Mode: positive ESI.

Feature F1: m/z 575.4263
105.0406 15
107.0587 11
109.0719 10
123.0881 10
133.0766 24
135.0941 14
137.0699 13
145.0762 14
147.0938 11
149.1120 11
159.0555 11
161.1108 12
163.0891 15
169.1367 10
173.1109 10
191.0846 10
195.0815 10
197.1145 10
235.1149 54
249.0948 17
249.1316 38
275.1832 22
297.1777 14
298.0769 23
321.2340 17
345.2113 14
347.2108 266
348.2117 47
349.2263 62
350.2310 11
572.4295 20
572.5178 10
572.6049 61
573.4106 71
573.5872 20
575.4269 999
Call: Low-mass fragments fit 145.0762 C9H9N2+, 133.0766 C8H9N2+. It comes off at 6.3 min.

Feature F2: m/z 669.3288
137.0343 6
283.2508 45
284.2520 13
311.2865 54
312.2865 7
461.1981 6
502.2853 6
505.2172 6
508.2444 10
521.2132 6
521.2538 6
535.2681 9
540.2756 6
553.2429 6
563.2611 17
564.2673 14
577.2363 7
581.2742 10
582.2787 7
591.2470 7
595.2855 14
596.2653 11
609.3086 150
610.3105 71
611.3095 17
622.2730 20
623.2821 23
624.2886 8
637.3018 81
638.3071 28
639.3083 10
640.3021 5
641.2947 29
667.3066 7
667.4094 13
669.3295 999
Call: Likely formula C38H44N4O7 ([M+H]+, ion C38H45N4O7+). It comes off at 5.4 min.

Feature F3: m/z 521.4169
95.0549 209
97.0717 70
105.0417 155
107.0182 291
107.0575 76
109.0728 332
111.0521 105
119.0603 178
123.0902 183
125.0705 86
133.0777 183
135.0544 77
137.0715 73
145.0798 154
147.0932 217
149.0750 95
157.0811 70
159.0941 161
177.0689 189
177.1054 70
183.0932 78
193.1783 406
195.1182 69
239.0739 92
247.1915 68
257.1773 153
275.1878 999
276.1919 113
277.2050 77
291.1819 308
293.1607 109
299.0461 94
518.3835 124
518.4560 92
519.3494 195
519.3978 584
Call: Low-mass fragments fit 137.0715 C7H9N2O+, 119.0603 C7H7N2+. It comes off at 6.4 min.

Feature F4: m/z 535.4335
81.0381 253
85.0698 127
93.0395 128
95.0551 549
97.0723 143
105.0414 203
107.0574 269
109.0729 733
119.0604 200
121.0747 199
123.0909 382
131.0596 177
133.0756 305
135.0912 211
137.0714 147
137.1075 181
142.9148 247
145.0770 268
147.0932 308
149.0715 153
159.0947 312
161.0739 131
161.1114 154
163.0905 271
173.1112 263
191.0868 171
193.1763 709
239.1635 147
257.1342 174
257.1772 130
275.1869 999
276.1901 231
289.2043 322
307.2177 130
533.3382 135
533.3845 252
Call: Low-mass fragments fit 137.1075 C8H13N2+, 137.0714 C7H9N2O+, 135.0912 C8H11N2+, 133.0756 C8H9N2+, 119.0604 C7H7N2+. It comes off at 5.8 min.

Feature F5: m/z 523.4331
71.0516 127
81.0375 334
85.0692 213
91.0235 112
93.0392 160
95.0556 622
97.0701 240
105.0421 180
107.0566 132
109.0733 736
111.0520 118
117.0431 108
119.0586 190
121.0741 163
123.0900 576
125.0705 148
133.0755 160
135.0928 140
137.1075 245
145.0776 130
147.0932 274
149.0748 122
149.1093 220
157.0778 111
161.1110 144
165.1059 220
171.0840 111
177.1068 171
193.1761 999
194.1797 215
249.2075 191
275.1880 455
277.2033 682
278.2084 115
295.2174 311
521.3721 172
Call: Low-mass fragments fit 137.1075 C8H13N2+, 133.0755 C8H9N2+. It comes off at 5.2 min.

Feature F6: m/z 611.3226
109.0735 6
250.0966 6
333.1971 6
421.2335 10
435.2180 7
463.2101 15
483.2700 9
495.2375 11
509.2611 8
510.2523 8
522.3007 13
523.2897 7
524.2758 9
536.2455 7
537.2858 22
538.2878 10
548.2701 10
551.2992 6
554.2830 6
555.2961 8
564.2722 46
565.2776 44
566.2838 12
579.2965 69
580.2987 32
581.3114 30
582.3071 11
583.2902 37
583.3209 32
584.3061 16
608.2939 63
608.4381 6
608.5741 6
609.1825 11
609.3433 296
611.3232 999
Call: Losses from the precursor: C2H4 to 583.2902, CH2O to 581.3114, CH4O to 579.2965. It comes off at 5.5 min.

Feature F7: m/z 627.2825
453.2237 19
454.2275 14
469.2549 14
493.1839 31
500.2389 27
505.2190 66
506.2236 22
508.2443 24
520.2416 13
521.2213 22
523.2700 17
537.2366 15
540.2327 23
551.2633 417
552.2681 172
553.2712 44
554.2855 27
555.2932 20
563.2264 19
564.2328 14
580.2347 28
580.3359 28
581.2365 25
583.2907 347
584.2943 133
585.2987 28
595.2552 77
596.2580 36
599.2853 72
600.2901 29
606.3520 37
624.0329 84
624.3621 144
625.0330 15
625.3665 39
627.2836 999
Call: Losses from the precursor: CO to 599.2853, CH4O to 595.2552, CO2 to 583.2907. It comes off at 5.4 min.

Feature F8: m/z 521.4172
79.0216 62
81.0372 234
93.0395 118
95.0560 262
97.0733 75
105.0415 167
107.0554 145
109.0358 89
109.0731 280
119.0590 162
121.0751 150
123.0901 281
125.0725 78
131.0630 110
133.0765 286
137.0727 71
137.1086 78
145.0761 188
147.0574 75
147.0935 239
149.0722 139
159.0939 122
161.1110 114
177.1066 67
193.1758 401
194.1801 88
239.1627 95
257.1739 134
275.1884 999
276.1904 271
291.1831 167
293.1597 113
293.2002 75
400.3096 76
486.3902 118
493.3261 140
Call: Low-mass fragments fit 145.0761 C9H9N2+, 133.0765 C8H9N2+. It comes off at 5.4 min.

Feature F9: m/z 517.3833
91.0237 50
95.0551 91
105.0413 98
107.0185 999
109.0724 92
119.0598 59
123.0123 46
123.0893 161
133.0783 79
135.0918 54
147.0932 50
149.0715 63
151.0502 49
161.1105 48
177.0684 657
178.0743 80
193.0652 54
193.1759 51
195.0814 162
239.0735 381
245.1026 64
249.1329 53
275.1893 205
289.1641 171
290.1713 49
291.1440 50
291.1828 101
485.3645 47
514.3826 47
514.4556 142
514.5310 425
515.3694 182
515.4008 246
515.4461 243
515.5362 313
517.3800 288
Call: Low-mass fragments fit 135.0918 C8H11N2+, 119.0598 C7H7N2+. It comes off at 6.4 min.

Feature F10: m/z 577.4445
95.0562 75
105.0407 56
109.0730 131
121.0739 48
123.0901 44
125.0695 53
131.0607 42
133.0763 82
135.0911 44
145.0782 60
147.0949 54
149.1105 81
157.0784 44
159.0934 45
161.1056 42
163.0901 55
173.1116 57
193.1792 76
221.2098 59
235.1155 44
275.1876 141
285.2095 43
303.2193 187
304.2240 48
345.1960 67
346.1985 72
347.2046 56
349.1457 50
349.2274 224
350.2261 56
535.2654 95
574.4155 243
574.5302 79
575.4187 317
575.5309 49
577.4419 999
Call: Low-mass fragments fit 135.0911 C8H11N2+, 133.0763 C8H9N2+, 131.0607 C8H7N2+. It comes off at 6.5 min.

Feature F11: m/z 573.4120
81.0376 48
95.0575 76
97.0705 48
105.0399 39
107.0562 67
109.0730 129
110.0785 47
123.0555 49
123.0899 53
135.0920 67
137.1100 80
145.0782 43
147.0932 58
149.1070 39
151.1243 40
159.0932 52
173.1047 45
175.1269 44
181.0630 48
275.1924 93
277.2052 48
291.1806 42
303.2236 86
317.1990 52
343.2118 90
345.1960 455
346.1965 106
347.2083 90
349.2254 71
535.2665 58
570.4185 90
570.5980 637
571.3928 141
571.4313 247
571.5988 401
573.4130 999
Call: Low-mass fragments fit 149.1070 C9H13N2+, 135.0920 C8H11N2+, 123.0555 C6H7N2O+. It comes off at 6.5 min.

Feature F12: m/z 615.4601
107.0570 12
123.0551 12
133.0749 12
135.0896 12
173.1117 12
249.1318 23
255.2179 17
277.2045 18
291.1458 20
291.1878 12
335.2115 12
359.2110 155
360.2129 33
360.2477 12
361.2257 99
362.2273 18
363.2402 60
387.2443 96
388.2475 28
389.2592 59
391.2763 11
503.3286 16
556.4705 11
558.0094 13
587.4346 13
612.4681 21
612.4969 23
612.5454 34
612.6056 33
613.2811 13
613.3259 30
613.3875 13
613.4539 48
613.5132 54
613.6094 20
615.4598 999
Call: Low-mass fragments fit 123.0551 C6H7N2O+. It comes off at 7.2 min.

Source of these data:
Organism: Lyngbya semiplena
MS platform: impact HD
Study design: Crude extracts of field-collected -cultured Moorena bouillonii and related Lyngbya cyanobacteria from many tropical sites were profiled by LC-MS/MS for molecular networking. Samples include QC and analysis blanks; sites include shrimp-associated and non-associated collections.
Sample metadata: setting: Panama; extract: dichloromethane-methanol (2:1); material: cyanobacterial biomass
Data set: Moorena bouillonii extracts
Accession: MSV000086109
